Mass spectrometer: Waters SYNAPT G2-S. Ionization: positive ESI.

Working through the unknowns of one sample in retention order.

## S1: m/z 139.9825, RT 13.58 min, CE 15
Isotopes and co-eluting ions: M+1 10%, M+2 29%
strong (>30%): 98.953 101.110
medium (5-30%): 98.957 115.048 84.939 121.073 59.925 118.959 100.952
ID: Reads as inorganic or metal-containing ion. A better scan would help confirm this. (p = 0.78)

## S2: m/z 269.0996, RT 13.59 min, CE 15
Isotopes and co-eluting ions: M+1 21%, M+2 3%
strong (>30%): 269.101 [C17H17OS+ (precursor)] 213.035 [C13H9OS+ (loss of C4H8)] 241.067 [C15H13OS+ (loss of C2H4)] 184.030 225.035 [C14H9OS+ (loss of C3H8)]
medium (5-30%): 226.043 197.038 240.058 214.037 193.060 253.070 [C16H13OS+ (loss of CH4)] 212.029 239.047 238.042 117.064 223.055 [C15H11S+ (loss of C2H6O)] 215.031 185.034
weak (<5%): 222.046 98.888 239.054 [C15H11OS+ (loss of C2H6)] 242.073 165.067 [C13H9+ (loss of C4H8OS)] 254.072 171.107 178.077 152.056 202.001
ID: Tentatively 2,4-Diethyl-thioxanthen-9-one, CCc1cc(CC)c2sc3ccccc3c(=O)c2c1 (C17H16OS, [M+H]+). Class: Benzothiophenes. A better scan would help confirm this. (p = 0.50).
Candidates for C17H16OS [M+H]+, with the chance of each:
2,4-Diethyl-thioxanthen-9-one, CCc1cc(CC)c2sc3ccccc3c(=O)c2c1 (50%)
2,3-diethylthioxanthen-9-one, CCc1cc2sc3ccccc3c(=O)c2cc1CC (4%)
none of these (46%)

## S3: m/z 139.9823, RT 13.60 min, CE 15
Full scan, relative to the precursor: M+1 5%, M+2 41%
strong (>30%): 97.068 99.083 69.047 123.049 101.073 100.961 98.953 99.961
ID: Reads as inorganic or metal-containing ion. A better scan would help confirm this. (p = 0.77)

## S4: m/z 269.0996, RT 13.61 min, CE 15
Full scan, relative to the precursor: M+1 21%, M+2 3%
strong (>30%): 241.067 [C15H13OS+ (loss of C2H4)] 213.034 [C13H9OS+ (loss of C4H8)] 269.098 [C17H17OS+ (precursor)] 225.034 [C14H9OS+ (loss of C3H8)] 184.030
medium (5-30%): 197.040 [C13H9S+ (loss of C4H8O)] 226.040 242.070 253.066 [C16H13OS+ (loss of CH4)] 152.058 239.052 [C15H11OS+ (loss of C2H6)] 212.026 165.064 240.061 227.044 193.063 [C14H9O+ (loss of C3H8S)]
weak (<5%): 178.070 214.037 210.051 185.030 254.071 196.033 211.054 [C14H11S+ (loss of C3H6O)] 240.042 128.054 240.055 243.063 171.023
ID: Tentatively 2,4-Diethyl-thioxanthen-9-one, CCc1cc(CC)c2sc3ccccc3c(=O)c2c1 (C17H16OS, [M+H]+). Class: Benzothiophenes. A better scan would help confirm this. (p = 0.50).
Candidates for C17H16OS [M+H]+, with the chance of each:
2,4-Diethyl-thioxanthen-9-one, CCc1cc(CC)c2sc3ccccc3c(=O)c2c1 (50%)
2,3-diethylthioxanthen-9-one, CCc1cc2sc3ccccc3c(=O)c2cc1CC (4%)
none of these (46%)

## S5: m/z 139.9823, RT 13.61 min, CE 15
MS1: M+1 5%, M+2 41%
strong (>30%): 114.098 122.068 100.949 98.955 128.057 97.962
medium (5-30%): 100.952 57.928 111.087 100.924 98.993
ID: Reads as inorganic or metal-containing ion. A better scan would help confirm this. (p = 0.78)

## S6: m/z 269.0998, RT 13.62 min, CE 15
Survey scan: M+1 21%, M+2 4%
strong (>30%): 269.099 [C17H17OS+ (precursor)] 241.068 [C15H13OS+ (loss of C2H4)] 213.034 [C13H9OS+ (loss of C4H8)] 184.029 225.035 [C14H9OS+ (loss of C3H8)]
medium (5-30%): 226.041 197.040 [C13H9S+ (loss of C4H8O)] 193.061 240.058 212.025 165.066 239.052 [C15H11OS+ (loss of C2H6)] 153.065 214.038 225.067 226.090 254.074 243.058 242.074 239.047 198.042 227.055 82.872 91.048
weak (<5%): 153.058 255.213 242.067 223.058 [C15H11S+ (loss of C2H6O)]
ID: Tentatively 2,4-Diethyl-thioxanthen-9-one, CCc1cc(CC)c2sc3ccccc3c(=O)c2c1 (C17H16OS, [M+H]+). Class: Benzothiophenes. A better scan would help confirm this. (p = 0.50).
Candidates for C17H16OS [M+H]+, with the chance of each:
2,4-Diethyl-thioxanthen-9-one, CCc1cc(CC)c2sc3ccccc3c(=O)c2c1 (50%)
2,3-diethylthioxanthen-9-one, CCc1cc2sc3ccccc3c(=O)c2cc1CC (4%)
none of these (46%)

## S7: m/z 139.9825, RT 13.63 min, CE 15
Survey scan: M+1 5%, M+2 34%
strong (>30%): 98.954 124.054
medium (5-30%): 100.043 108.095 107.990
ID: Reads as inorganic or metal-containing ion. A better scan would help confirm this. (p = 0.78)

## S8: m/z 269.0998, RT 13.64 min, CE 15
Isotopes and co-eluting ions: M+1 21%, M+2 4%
strong (>30%): 269.099 [C17H17OS+ (precursor)] 241.066 [C15H13OS+ (loss of C2H4)] 213.035 [C13H9OS+ (loss of C4H8)] 184.030
medium (5-30%): 225.036 [C14H9OS+ (loss of C3H8)] 212.028 197.038 240.058 198.042 226.040 214.040 184.036 254.075 185.033 242.072 214.035 253.067 [C16H13OS+ (loss of CH4)] 243.068 153.069 [C12H9+ (loss of C5H8OS)] 152.057 227.035 165.063 239.050 [C15H11OS+ (loss of C2H6)]
weak (<5%): 196.031 193.060 211.059 [C14H11S+ (loss of C3H6O)] 238.047 157.100 [C12H13+ (loss of C5H4OS)]
ID: C17H16OS, seen as [M+H]+; assigned to 2,4-Diethyl-thioxanthen-9-one, CCc1cc(CC)c2sc3ccccc3c(=O)c2c1. A better scan would help confirm this. (p = 0.93).
Candidates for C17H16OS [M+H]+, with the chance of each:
2,4-Diethyl-thioxanthen-9-one, CCc1cc(CC)c2sc3ccccc3c(=O)c2c1 (93%)
none of these (7%)

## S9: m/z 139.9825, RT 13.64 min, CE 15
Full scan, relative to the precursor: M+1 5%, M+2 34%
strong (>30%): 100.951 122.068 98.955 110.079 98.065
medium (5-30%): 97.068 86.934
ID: Reads as inorganic or metal-containing ion. A better scan would help confirm this. (p = 0.78)

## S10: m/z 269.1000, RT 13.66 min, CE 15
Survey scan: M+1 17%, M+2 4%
strong (>30%): 269.100 [C17H17OS+ (precursor)] 241.067 [C15H13OS+ (loss of C2H4)] 213.035 [C13H9OS+ (loss of C4H8)] 184.031
medium (5-30%): 225.036 [C14H9OS+ (loss of C3H8)] 242.070 197.039 [C13H9S+ (loss of C4H8O)] 226.041 214.038 158.149 253.068 [C16H13OS+ (loss of CH4)] 239.051 [C15H11OS+ (loss of C2H6)] 251.090 [C17H15S+ (loss of H2O)] 243.062 165.064 249.738 212.024
weak (<5%): 219.133 212.030 238.047 240.053 214.814 254.070 200.041 108.052 198.045 139.048 167.079
ID: Tentatively 2,4-Diethyl-thioxanthen-9-one, CCc1cc(CC)c2sc3ccccc3c(=O)c2c1 (C17H16OS, [M+H]+). Class: Benzothiophenes. A better scan would help confirm this. (p = 0.50).
Candidates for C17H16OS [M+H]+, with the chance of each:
2,4-Diethyl-thioxanthen-9-one, CCc1cc(CC)c2sc3ccccc3c(=O)c2c1 (50%)
2,3-diethylthioxanthen-9-one, CCc1cc2sc3ccccc3c(=O)c2cc1CC (4%)
none of these (46%)

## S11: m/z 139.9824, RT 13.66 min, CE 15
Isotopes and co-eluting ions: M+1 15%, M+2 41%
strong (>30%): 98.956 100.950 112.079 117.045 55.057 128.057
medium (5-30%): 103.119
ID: Reads as inorganic or metal-containing ion. A better scan would help confirm this. (p = 0.78)

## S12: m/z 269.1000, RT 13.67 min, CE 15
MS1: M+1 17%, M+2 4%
strong (>30%): 269.100 [C17H17OS+ (precursor)] 213.034 [C13H9OS+ (loss of C4H8)] 241.066 [C15H13OS+ (loss of C2H4)] 184.030 197.038 225.034 [C14H9OS+ (loss of C3H8)]
medium (5-30%): 158.149 226.041 239.051 [C15H11OS+ (loss of C2H6)] 214.037 242.071 185.037 240.056 243.062 242.065 225.042 153.064 193.146 212.024 152.055 172.028
weak (<5%): 224.030 165.066 183.022 71.079 239.086 [C16H15S+ (loss of CH2O)] 198.044 169.097
ID: Tentatively 2,4-Diethyl-thioxanthen-9-one, CCc1cc(CC)c2sc3ccccc3c(=O)c2c1 (C17H16OS, [M+H]+). Class: Benzothiophenes. A better scan would help confirm this. (p = 0.50).
Candidates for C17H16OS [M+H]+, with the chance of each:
2,4-Diethyl-thioxanthen-9-one, CCc1cc(CC)c2sc3ccccc3c(=O)c2c1 (50%)
2,3-diethylthioxanthen-9-one, CCc1cc2sc3ccccc3c(=O)c2cc1CC (4%)
none of these (46%)

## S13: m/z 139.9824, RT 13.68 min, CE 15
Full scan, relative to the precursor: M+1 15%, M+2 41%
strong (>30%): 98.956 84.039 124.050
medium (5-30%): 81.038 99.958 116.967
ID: Reads as inorganic or metal-containing ion. A better scan would help confirm this. (p = 0.78)

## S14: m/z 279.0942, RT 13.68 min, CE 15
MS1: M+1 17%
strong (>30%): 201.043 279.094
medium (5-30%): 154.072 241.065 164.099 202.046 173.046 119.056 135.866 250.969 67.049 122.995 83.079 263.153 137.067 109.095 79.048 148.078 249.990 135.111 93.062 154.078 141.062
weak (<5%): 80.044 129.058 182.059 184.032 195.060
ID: Ion formula probably C18H16OP+. Much of the strong signal is not assigned to this ion.

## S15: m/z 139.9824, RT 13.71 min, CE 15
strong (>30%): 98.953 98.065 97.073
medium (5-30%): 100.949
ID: Reads as inorganic or metal-containing ion. A better scan would help confirm this. (p = 0.78)

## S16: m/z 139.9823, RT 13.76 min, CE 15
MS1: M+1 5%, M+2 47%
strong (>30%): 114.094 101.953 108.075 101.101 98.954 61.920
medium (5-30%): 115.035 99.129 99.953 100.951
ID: Reads as inorganic or metal-containing ion. A better scan would help confirm this. (p = 0.77)

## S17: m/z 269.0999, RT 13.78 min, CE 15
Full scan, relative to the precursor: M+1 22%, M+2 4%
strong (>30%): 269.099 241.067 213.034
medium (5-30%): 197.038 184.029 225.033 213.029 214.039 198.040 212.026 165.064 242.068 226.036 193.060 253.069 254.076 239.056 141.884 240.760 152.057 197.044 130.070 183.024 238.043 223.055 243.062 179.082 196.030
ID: Ion formula probably C17H17OS+. A better scan would help confirm this.

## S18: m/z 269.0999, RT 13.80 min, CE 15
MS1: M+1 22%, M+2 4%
strong (>30%): 241.067 [C15H13OS+ (loss of C2H4)] 213.034 [C13H9OS+ (loss of C4H8)] 269.102 184.033 225.033
medium (5-30%): 197.038 184.028 239.049 [C15H11OS+ (loss of C2H6)] 242.070 212.025 198.042 253.067 [C16H13OS+ (loss of CH4)] 165.068 [C13H9+ (loss of C4H8OS)] 214.038 254.071 185.039 [C12H9S+ (loss of C5H8O)] 240.059 185.032 226.042
weak (<5%): 81.942 215.029 183.024 [C12H7S+ (loss of C5H10O)] 121.066 210.044 208.029 171.109 197.094 226.036
ID: Tentatively 2,4-Diethyl-thioxanthen-9-one, CCc1cc(CC)c2sc3ccccc3c(=O)c2c1 (C17H16OS, [M+H]+). A better scan would help confirm this. (p = 0.59).
Candidates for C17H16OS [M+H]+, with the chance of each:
2,4-Diethyl-thioxanthen-9-one, CCc1cc(CC)c2sc3ccccc3c(=O)c2c1 (59%)
1,4-diethylthioxanthen-9-one, CCc1ccc(CC)c2c(=O)c3ccccc3sc12 (3%)
none of these (38%)

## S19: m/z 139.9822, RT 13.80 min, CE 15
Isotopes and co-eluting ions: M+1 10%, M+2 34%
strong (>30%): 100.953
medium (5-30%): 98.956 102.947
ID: Reads as inorganic or metal-containing ion. A better scan would help confirm this. (p = 0.78)
